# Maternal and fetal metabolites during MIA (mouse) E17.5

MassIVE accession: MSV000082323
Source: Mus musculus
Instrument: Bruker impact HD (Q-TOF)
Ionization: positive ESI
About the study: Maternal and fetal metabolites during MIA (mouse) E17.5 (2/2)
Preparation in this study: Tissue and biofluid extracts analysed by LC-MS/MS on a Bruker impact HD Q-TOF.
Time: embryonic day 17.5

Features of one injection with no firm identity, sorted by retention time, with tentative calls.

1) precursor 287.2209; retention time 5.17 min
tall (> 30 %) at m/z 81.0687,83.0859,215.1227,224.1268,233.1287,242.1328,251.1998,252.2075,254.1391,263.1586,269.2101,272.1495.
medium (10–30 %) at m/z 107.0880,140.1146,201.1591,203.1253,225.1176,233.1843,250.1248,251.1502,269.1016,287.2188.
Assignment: Composition C16H31O4+; not identified further. Much of the strong signal is not assigned to this ion.

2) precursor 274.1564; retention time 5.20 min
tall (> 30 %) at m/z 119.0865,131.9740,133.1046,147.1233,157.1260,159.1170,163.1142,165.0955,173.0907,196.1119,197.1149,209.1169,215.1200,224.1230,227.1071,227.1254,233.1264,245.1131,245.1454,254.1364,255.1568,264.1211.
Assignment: Low-mass fragments fit 159.1170 C12H15+. Formula: undetermined. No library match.

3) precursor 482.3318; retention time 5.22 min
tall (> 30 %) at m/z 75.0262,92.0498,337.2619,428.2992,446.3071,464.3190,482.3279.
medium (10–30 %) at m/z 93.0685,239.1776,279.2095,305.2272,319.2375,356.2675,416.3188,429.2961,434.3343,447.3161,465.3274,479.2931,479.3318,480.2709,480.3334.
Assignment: Mass differences fit H2O to 464.3190, 3 H2O to 428.2992. Low-mass fragments fit 92.0498 C6H6N+. Formula: undetermined. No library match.

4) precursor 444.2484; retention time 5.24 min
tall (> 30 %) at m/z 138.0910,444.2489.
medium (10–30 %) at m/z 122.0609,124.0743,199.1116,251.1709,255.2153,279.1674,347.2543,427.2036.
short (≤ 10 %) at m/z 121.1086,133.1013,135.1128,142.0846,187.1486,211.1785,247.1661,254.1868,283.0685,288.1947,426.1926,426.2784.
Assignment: Low-mass fragments fit 138.0910 C8H12NO+, 133.1013 C10H13+. Formula: undetermined. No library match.

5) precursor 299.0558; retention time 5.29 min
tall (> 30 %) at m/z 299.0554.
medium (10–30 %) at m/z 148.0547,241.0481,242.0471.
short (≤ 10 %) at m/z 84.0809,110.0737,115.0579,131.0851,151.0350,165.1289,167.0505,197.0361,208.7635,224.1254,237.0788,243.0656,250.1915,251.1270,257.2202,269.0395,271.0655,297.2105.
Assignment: Low-mass fragments fit 84.0809 C5H10N+. Possible markers: 84.0809 (lysine or pipecolate immonium). Formula: undetermined. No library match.

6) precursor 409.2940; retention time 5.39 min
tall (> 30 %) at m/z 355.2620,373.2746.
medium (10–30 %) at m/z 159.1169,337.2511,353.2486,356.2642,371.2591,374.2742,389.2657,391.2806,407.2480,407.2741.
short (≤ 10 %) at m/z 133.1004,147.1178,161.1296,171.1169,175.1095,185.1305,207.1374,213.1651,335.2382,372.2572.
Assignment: Composition C24H41O5+; not identified further. This ion alone may not settle the call.

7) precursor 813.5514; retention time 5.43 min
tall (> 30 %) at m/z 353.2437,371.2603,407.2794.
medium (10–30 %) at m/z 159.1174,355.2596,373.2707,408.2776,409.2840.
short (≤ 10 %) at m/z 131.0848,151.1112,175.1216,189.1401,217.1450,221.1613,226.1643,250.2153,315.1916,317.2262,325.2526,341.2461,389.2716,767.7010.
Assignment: Best ion formula, uncertain: C48H77O10+. Confidence 0.83.
Peak assignments: 131.0848 C10H11+; 151.1112 C10H15O+; 317.2262 C24H29+; 325.2526 C23H33O+; 341.2461 C23H33O2+; 373.2707 C24H37O3+; 407.2794 C24H39O5+; 408.2776 C31H36+•

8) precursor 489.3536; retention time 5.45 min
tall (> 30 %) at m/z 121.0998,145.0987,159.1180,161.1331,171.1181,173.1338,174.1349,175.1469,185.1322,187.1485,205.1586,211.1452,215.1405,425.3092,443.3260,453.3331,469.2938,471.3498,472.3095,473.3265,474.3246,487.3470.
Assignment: Mass differences fit 2 H2O to 453.3331. Formula: undetermined. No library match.
